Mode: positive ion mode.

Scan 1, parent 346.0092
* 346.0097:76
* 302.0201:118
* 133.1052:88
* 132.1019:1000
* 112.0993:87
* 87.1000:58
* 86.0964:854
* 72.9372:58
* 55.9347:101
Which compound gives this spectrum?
Neutral losses: CO2 to 302.0201. By mass alone: 86.0964 C5H12N+. Possible markers: 86.0964 (leucine or isoleucine immonium). Formula candidates: C8H14NO10P2+, score 0.31. Elutes at 2.2 min.

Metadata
Species: Homo sapiens
Mass spectrometer: Q Exactive
Run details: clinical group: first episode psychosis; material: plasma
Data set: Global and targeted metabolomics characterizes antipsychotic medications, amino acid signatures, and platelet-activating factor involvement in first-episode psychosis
